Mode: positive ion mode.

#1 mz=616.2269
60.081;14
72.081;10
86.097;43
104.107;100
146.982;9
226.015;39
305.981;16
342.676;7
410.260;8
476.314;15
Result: Low-mass fragments fit 104.107 C5H14NO+, 86.097 C5H12N+, 72.081 C4H10N+, 60.081 C3H10N+. Often a marker: 104.107 (choline), 86.097 (leucine or isoleucine immonium); isomers are possible. Formula: undetermined. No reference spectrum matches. Retention 5.8 min.

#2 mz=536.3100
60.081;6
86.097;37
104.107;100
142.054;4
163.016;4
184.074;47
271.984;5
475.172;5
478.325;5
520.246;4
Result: Low-mass fragments fit 104.107 C5H14NO+, 86.097 C5H12N+, 60.081 C3H10N+. Often a marker: 104.107 (choline); isomers are possible. Formula: undetermined. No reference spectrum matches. Retention 6.4 min.

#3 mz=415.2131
65.097;5
80.060;6
119.086;100 <C9H11+>
135.080;10 <C9H11O+>
Result: Tentative composition C24H31O6+. Estimated probability 0.53. Retention 6.6 min.
Ranked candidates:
- Dimethyldibenzylidene sorbitol, Cc1ccc(C2OC3COC(c4ccc(C)c(C)c4)OC3C(C(O)CO)O2)cc1C as [M+H]+: 0.24
- CCc1ccc(C2OC3COC(c4ccc(CC)cc4)OC3C(C(O)CO)O2)cc1 as [M+H]+: 0.06
- Schizandrin, COc1cc2c(c(OC)c1OC)-c1c(cc(OC)c(OC)c1OC)CC(C)(O)C(C)C2 as [M+H-H2O]+: 0.04
- none of these: 0.66

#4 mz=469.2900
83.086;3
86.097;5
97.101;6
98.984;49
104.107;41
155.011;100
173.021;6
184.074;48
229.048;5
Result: Low-mass fragments fit 104.107 C5H14NO+, 97.101 C7H13+, 86.097 C5H12N+. Often a marker: 104.107 (choline); isomers are possible. Formula: undetermined. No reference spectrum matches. Retention 6.7 min.

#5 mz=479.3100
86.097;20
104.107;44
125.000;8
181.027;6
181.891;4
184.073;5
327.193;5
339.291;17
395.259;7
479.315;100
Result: Low-mass fragments fit 104.107 C5H14NO+, 86.097 C5H12N+. Often a marker: 104.107 (choline); isomers are possible. Formula: undetermined. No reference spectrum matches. Retention 7.2 min.

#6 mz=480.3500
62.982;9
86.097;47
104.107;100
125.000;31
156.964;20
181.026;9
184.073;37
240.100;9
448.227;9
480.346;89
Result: Low-mass fragments fit 104.107 C5H14NO+, 86.097 C5H12N+. Often a marker: 104.107 (choline); isomers are possible. Formula: undetermined. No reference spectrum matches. Retention 7.8 min.

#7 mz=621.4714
59.050;7 <C3H7O+>
272.263;6
337.236;39 <C18H34NaO4+>
385.431;7
575.972;7
621.472;100 <precursor>
Result: Tentative composition C35H66NaO7+. Estimated probability 0.67. Retention 7.9 min.

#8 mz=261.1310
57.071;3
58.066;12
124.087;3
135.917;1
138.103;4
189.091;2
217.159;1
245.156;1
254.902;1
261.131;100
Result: Low-mass fragments fit 138.103 C7H12N3+, 124.087 C6H10N3+, 58.066 C3H8N+, 57.071 C4H9+. Tentative formulas, best first: C8H17N6O4+ (score 0.25, explains 54%). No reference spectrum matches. Retention 11.8 min.

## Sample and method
Source: Mus musculus
Instrument: Q Exactive
Study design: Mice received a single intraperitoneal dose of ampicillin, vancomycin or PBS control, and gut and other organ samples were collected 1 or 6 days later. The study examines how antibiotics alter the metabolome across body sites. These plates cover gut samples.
Material: colon
Extract: methanol-water (1:1)
Method: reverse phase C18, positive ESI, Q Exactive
Dataset: ABX 3D Mouse Plates 1-16
